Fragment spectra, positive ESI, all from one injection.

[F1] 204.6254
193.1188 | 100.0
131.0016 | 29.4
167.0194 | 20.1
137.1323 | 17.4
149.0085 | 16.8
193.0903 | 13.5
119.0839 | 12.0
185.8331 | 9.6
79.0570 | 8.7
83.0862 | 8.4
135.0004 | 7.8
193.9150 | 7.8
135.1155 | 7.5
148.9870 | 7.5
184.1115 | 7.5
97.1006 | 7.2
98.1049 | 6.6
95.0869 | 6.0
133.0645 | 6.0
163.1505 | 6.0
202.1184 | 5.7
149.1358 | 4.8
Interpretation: No formula scored well. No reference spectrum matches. Eluted at 8.5 min.

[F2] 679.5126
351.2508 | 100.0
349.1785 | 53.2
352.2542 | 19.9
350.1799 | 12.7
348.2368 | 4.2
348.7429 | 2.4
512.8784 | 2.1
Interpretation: A weak lead: MG 16:1, C19H36O4, [2M+Na]+. Another ion of the same compound would help confirm this. Confidence 0.57. Eluted at 8.5 min.

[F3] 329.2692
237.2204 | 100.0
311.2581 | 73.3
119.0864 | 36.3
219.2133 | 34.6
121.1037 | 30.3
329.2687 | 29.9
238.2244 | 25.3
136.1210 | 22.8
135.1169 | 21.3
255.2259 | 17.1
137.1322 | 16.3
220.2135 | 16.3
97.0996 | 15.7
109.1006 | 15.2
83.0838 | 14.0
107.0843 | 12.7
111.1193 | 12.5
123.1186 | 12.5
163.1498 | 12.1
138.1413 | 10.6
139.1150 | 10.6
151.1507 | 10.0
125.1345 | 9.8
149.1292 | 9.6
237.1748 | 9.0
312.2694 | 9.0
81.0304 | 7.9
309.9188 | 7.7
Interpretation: Mass differences fit H2O to 311.2581. Probably MG 16:1, C19H36O4, as [M+H]+. Confidence 0.76. Eluted at 8.5 min.

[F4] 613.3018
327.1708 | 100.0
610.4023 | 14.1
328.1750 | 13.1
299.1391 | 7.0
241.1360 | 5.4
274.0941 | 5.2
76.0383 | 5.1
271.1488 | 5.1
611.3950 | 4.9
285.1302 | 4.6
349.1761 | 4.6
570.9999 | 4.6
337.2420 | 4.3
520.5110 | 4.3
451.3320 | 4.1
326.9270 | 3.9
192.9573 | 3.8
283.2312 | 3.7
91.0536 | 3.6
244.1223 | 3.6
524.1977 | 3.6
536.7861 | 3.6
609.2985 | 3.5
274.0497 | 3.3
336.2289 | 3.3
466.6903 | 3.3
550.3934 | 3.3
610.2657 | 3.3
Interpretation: C35H41N4O6+; most likely C35H40N4O6 as [M+H]+. No structure assigned. Likely class: Tetrapyrroles and derivatives. This scan alone may not settle the call. Confidence 0.78. Eluted at 8.4 min.
Chance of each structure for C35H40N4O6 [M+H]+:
- C=CC1=C(C)C(=C(C)c2[nH]c(C(C)c3[nH]c(C=C4NC(=O)C(C)=C4C=C)c(C)c3CCC(=O)O)c(CCC(=O)O)c2C)NC1=O, p=0.12
- not listed, p=0.88

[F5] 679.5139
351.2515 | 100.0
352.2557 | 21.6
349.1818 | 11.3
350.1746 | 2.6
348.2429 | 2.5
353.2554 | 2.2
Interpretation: A weak lead: MG 16:1, C19H36O4, [2M+Na]+. Another ion of the same compound would help confirm this. Confidence 0.59. Eluted at 8.5 min.

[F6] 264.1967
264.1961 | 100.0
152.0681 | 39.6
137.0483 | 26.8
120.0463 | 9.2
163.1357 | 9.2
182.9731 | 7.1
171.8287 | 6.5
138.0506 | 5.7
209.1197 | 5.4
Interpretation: Tentative composition C16H26NO2+. This scan alone may not settle the call. Eluted at 8.4 min.

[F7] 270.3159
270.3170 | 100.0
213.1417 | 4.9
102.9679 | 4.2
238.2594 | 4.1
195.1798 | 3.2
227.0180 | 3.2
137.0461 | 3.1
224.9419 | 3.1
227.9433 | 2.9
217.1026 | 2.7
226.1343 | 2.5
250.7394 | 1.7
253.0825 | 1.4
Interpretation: Tentative composition C18H40N+. Eluted at 8.5 min.

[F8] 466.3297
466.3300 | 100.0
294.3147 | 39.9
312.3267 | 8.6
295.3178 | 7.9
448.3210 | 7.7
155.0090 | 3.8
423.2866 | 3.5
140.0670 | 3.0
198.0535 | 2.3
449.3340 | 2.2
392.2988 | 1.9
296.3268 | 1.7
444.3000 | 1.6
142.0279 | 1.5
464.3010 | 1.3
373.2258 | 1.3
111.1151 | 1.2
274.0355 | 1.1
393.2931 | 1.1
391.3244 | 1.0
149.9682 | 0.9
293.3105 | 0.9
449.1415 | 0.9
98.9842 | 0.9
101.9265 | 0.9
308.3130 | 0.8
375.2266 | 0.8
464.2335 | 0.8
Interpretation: A weak lead: LPE O-18:1, C23H48NO6P, [M+H]+. This scan alone may not settle the call. Confidence 0.69. Eluted at 8.3 min.

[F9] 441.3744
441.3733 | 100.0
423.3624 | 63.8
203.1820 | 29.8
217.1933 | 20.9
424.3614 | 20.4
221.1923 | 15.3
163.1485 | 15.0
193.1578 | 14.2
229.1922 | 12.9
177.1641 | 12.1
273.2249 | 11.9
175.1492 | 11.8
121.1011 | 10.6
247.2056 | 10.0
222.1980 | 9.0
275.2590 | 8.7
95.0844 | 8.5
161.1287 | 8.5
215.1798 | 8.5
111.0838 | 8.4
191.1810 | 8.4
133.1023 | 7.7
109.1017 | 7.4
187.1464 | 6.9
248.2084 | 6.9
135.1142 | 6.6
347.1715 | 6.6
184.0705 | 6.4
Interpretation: Mass differences fit H2O to 423.3624. Main product ions: 423.3624 C30H47O+, 193.1578 C13H21O+, 177.1641 C13H21+, 163.1485 C12H19+. Tentative composition C30H49O2+. Eluted at 8.3 min.

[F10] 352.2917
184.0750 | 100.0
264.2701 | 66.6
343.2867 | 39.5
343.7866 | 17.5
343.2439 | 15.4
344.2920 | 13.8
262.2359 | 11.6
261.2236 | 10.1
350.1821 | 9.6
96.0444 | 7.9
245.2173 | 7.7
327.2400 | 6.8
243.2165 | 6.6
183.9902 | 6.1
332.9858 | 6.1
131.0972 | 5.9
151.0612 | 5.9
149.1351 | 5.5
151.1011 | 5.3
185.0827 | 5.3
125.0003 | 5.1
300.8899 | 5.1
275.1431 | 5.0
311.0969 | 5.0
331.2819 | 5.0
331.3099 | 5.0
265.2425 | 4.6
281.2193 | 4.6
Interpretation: By mass alone: 151.0612 C6H7N4O+, 96.0444 C5H6NO+. No formula scored well. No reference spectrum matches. Eluted at 8.3 min.

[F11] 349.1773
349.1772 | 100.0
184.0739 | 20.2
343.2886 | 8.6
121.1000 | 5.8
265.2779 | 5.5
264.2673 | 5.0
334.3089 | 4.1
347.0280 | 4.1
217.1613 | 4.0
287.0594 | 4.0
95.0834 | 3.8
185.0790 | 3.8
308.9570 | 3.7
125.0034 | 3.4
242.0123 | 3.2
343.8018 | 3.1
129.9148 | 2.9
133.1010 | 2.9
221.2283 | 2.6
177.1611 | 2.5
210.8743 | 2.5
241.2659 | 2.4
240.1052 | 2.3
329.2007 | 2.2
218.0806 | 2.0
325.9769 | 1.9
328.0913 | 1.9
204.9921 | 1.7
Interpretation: By mass alone: 133.1010 C10H13+. No formula scored well. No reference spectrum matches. Eluted at 8.3 min.

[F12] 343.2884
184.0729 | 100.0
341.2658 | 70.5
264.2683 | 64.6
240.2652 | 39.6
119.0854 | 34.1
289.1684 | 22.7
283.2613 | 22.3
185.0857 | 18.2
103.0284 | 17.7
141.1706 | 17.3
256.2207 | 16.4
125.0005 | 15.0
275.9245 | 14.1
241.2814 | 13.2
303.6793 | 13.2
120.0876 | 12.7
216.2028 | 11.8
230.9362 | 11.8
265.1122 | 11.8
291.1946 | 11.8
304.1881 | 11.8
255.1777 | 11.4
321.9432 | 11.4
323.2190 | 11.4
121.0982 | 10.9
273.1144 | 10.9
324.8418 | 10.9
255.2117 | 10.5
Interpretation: By mass alone: 119.0854 C9H11+. No formula scored well. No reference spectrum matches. Eluted at 8.4 min.

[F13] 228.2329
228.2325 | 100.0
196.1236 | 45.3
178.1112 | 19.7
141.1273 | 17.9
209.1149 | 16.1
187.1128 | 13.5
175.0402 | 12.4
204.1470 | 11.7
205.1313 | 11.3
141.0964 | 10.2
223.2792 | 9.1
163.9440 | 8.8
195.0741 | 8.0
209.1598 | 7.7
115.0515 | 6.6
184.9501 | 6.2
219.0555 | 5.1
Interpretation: Tentative composition C14H30NO+. This scan alone may not settle the call. Some main peaks are unassigned, so the spectrum may be mixed. Eluted at 8.3 min.

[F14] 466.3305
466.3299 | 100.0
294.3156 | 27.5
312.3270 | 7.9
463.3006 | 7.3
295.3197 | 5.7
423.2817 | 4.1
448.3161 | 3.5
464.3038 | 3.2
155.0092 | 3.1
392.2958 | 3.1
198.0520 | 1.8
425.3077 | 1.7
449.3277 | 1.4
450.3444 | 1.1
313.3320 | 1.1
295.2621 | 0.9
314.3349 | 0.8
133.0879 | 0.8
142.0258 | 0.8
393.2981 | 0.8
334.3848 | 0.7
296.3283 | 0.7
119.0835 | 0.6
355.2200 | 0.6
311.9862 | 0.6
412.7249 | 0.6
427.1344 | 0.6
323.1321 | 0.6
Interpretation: The ion is C23H49NO6P+. Likely class: Glycerophospholipids. This scan alone may not settle the call. Confidence 0.96. Eluted at 8.3 min.

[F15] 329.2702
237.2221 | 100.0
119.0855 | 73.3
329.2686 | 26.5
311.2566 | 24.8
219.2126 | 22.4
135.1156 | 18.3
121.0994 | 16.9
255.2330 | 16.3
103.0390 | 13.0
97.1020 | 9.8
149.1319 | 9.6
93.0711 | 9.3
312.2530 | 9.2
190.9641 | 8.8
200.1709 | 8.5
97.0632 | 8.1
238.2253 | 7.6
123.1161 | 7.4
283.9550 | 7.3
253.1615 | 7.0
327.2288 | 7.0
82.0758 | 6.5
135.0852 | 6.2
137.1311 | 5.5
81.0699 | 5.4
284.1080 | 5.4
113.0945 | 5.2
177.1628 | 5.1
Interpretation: Probably MG 16:1, C19H36O4, as [M+H]+. This scan alone may not settle the call. Confidence 0.71. Eluted at 8.4 min.

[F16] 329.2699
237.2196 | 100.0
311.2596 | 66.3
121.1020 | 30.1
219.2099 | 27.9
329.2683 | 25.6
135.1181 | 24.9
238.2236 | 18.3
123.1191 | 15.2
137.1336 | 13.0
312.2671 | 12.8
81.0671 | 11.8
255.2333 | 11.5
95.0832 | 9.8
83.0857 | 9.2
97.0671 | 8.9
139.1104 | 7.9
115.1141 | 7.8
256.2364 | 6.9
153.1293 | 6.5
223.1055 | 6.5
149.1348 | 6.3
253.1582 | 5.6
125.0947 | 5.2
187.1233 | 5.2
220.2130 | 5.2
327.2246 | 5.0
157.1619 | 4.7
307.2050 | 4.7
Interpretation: Mass differences fit H2O to 311.2596. The ion is C19H37O4+. This scan alone may not settle the call. Eluted at 8.5 min.

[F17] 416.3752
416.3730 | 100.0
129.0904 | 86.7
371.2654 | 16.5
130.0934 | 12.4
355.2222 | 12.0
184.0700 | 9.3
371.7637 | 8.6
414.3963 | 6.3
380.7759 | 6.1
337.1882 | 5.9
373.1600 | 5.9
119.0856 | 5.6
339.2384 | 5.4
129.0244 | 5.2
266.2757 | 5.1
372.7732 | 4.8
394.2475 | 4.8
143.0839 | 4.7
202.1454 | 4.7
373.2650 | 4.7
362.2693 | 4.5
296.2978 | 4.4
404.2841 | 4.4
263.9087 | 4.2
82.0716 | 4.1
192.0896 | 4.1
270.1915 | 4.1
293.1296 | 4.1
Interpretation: Tentative composition C24H50NO4+. This scan alone may not settle the call. Confidence 0.80. Eluted at 8.3 min.
Chance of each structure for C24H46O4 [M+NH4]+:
- Dilauroyl peroxide, CCCCCCCCCCCC(=O)OOC(=O)CCCCCCCCCCC, p=0.34
- not listed, p=0.66

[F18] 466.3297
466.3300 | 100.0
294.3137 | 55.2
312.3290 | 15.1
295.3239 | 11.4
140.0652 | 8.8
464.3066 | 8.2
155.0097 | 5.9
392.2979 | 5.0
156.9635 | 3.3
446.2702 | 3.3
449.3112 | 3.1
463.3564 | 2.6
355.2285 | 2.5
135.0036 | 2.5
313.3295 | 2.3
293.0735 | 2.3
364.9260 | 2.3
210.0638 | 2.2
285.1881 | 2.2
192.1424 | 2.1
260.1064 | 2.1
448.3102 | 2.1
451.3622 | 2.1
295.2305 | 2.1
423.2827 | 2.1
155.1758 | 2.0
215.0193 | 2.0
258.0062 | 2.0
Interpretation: The ion is C23H49NO6P+. Eluted at 8.4 min.

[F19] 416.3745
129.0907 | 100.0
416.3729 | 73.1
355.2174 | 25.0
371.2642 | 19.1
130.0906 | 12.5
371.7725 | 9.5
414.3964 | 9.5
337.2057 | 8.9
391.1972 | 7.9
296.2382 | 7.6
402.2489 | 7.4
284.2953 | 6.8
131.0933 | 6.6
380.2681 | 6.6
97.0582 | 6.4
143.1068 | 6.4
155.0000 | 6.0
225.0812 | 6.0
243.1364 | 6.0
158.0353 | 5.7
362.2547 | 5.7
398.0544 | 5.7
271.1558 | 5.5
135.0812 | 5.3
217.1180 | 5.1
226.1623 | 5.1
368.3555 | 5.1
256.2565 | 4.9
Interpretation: Tentative composition C24H50NO4+. Confidence 0.66. Eluted at 8.3 min.
Chance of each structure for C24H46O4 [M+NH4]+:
- Dilauroyl peroxide, CCCCCCCCCCCC(=O)OOC(=O)CCCCCCCCCCC, p=0.30
- not listed, p=0.70

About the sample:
Species: Mus musculus
MS platform: maXis
Preparation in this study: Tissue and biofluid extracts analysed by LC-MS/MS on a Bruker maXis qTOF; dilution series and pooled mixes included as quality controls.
Run details: material: fetal intestine; treatment: poly I:C, Streptococcus
Title: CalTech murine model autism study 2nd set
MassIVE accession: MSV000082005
